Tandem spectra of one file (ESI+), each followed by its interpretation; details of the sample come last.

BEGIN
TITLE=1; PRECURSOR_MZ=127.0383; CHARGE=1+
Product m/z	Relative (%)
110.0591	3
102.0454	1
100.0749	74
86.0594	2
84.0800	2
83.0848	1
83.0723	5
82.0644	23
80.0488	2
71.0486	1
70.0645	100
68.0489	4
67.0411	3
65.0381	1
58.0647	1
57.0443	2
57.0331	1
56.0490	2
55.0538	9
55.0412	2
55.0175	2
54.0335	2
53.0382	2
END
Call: Fragments with one fitting formula: 55.0538 C4H7+. Eluted at 10.5 min.

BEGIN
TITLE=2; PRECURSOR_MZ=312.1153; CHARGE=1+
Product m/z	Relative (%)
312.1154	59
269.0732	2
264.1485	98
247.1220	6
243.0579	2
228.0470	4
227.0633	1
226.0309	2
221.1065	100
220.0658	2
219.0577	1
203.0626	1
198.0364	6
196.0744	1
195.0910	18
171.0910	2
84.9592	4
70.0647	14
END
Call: Tentatively 6-piperazin-1-ylbenzo[b][1,4]benzothiazepine 11-oxide, O=S1c2ccccc2N=C(N2CCNCC2)c2ccccc21 (C17H17N3OS, [M+H]+). Estimated probability 0.59. Eluted at 10.5 min.
Peak formulas, by exact mass: 70.0647 C4H8N+; 195.0910 C13H11N2+ loss of C4H7NOS; 198.0364 C12H8NS+ loss of C5H10N2O; 221.1065 C15H13N2+ loss of C2H5NOS; 247.1220 C17H15N2+ loss of H3NOS; 264.1485 C17H18N3+ loss of OS; 312.1154 precursor
Chance of each structure for C17H17N3OS [M+H]+: 6-piperazin-1-ylbenzo[b][1,4]benzothiazepine 11-oxide, O=S1c2ccccc2N=C(N2CCNCC2)c2ccccc21, p=0.59; other, p=0.41

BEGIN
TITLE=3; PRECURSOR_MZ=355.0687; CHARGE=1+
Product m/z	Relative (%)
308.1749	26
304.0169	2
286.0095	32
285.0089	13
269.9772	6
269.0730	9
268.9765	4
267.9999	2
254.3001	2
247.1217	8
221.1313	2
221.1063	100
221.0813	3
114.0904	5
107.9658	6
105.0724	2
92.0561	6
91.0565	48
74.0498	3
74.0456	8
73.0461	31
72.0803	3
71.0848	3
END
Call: Reads as metal adduct ion. This scan alone may not settle the call. Estimated probability 0.95. Eluted at 10.5 min.

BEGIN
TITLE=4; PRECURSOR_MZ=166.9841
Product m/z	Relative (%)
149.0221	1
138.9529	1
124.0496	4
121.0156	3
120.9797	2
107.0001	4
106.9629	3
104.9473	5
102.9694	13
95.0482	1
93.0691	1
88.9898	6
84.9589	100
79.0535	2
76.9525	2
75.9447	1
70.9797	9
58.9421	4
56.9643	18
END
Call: Reads as inorganic or metal-containing ion. Estimated probability 0.80. Eluted at 10.5 min.

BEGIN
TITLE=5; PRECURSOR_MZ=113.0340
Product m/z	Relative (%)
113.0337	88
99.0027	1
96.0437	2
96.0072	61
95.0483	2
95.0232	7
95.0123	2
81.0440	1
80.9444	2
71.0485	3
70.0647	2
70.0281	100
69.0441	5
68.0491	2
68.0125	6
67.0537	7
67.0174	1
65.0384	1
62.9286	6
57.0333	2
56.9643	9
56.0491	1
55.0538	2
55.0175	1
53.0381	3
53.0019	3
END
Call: Tentatively Uracil, O=c1cc[nH]c(=O)[nH]1 (C4H4N2O2, [M+H]+). Class: Diazines. Estimated probability 0.61. Eluted at 10.5 min.
Peak formulas, by exact mass: 68.0125 C3H2NO+ loss of CH3NO; 69.0441 C3H5N2+ loss of CO2; 70.0281 C3H4NO+ loss of HNCO; 95.0232 C4H3N2O+ loss of H2O; 96.0072 C4H2NO2+ loss of NH3; 113.0337 precursor
Chance of each structure for C4H4N2O2 [M+H]+: Uracil, O=c1cc[nH]c(=O)[nH]1, p=0.61; other, p=0.39

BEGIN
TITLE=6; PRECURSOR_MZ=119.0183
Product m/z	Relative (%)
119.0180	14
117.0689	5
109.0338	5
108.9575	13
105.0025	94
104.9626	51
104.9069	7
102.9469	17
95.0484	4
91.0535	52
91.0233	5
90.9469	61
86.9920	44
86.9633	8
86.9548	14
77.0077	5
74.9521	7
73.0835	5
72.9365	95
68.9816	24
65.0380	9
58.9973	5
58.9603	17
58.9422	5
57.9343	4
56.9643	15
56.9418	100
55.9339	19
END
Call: Reads as inorganic or metal-containing ion. Estimated probability 0.80. Eluted at 10.5 min.

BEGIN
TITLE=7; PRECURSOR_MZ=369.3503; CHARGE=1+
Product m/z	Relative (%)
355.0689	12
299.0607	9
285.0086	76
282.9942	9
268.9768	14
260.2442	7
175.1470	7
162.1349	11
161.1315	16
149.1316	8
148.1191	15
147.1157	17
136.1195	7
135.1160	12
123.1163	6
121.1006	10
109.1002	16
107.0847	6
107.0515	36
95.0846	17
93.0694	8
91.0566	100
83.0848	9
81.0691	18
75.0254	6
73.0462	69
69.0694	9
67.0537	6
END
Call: Ion formula C27H45+; adduct and structure open. This scan alone may not settle the call. Some main peaks are unassigned, so the spectrum may be mixed. Eluted at 10.5 min.

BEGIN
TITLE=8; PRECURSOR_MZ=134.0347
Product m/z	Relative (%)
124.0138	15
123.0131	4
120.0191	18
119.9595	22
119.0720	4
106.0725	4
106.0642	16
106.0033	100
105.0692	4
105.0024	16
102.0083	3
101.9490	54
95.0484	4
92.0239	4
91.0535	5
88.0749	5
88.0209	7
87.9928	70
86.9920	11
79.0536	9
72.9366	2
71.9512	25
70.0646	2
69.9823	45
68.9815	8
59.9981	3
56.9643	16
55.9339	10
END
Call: Mass differences fit C2H4 to 106.0033, C2H6O to 87.9928. Fragments with one fitting formula: 79.0536 C6H7+. Eluted at 10.5 min.

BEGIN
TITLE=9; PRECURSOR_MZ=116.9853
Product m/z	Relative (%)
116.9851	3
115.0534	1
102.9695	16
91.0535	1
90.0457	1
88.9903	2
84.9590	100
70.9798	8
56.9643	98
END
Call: Reads as inorganic or metal-containing ion. Estimated probability 0.80. Eluted at 10.5 min.

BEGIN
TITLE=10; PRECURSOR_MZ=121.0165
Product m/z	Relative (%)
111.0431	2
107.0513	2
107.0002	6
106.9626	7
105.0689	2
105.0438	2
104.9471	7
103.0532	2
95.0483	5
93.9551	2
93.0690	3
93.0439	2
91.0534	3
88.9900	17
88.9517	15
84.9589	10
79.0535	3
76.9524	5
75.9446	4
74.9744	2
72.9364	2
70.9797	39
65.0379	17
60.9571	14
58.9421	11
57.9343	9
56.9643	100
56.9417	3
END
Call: Likely calcium adduct ion: CaC2H9O3+. Estimated probability 0.84. Eluted at 10.5 min.

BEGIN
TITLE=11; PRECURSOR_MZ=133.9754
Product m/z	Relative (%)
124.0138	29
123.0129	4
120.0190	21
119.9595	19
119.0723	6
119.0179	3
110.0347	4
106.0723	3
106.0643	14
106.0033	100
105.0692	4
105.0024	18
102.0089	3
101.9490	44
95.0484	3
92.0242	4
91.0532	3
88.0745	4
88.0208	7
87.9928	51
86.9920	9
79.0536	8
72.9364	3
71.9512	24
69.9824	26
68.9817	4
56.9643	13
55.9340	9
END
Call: Mass differences fit CH4O to 101.9490. Eluted at 10.5 min.

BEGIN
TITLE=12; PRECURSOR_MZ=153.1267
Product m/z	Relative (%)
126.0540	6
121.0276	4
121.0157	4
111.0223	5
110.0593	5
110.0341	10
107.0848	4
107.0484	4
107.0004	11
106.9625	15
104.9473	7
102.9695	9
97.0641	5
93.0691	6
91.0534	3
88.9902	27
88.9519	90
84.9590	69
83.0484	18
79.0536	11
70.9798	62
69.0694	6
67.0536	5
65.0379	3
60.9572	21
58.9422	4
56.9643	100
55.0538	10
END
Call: C10H17O+; most likely C10H16O as [M+H]+. No structure assigned. Some main peaks are unassigned, so the spectrum may be mixed. Eluted at 10.5 min.

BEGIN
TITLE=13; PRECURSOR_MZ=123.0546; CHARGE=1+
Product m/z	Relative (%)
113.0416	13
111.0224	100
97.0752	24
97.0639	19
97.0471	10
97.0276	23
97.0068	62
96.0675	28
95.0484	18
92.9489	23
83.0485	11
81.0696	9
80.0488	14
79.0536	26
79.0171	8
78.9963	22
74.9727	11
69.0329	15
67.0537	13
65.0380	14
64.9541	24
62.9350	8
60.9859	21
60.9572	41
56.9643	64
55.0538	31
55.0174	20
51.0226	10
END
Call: Ion formula C6H7N2O+; adduct and structure open. This scan alone may not settle the call. Some main peaks are unassigned, so the spectrum may be mixed. Eluted at 10.5 min.

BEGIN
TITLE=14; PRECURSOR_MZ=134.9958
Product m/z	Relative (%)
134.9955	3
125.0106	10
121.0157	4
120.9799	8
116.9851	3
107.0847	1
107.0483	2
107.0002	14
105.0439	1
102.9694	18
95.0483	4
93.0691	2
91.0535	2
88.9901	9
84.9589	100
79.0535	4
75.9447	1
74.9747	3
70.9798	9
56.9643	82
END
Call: Likely calcium adduct ion: CaC2H7O4+. Estimated probability 0.78. Eluted at 10.5 min.

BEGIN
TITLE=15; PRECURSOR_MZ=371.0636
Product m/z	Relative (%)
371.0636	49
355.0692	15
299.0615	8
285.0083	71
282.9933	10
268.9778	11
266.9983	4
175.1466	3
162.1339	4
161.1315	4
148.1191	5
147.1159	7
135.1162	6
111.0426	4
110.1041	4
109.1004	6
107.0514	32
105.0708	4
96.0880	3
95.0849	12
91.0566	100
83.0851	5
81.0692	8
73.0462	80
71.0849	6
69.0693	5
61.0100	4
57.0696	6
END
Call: Reads as siloxane background ion. Estimated probability 0.95. Eluted at 10.5 min.

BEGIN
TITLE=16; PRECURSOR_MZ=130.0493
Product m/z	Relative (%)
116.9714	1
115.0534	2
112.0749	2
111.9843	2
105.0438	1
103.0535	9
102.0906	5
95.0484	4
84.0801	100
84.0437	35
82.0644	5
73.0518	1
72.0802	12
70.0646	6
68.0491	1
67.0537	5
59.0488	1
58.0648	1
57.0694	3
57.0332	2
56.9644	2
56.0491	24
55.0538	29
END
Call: C5H8NO3+; most likely C5H7NO3 as [M+H]+. No structure assigned. Eluted at 10.5 min.

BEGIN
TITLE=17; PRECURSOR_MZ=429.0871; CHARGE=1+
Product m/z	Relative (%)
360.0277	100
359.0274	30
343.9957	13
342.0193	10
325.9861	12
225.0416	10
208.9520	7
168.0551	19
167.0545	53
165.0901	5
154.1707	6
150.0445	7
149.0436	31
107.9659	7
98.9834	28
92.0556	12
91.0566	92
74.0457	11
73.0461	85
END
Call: Reads as siloxane background ion. This scan alone may not settle the call. Estimated probability 0.93. Eluted at 10.5 min.

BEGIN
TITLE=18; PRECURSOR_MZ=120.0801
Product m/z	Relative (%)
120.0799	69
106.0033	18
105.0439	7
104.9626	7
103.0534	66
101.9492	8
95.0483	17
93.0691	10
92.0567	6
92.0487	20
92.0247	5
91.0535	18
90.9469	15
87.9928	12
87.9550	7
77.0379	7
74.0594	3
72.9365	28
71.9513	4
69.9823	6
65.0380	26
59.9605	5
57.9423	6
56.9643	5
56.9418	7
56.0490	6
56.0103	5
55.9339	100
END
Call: Ion formula C8H10N+; adduct and structure open. Eluted at 10.5 min.

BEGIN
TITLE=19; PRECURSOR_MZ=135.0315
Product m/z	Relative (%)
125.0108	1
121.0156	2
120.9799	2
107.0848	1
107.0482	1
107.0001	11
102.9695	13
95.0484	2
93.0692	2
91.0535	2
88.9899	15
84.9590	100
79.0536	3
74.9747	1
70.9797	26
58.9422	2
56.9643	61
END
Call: Mass differences fit C2H4 to 107.0001, C2H6O to 88.9899. Eluted at 10.5 min.

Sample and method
Organism or sample type: Homo sapiens
MS platform: Orbitrap Fusion Lumos
Preparation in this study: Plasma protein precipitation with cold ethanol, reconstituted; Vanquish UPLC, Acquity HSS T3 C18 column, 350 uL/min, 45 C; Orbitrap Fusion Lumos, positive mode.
Sample metadata: material: plasma (NIST RM 8231 suite); extract: cold ethanol protein precipitation; group: suite 2 material A; method: C18 HSS T3, positive mode
Dataset: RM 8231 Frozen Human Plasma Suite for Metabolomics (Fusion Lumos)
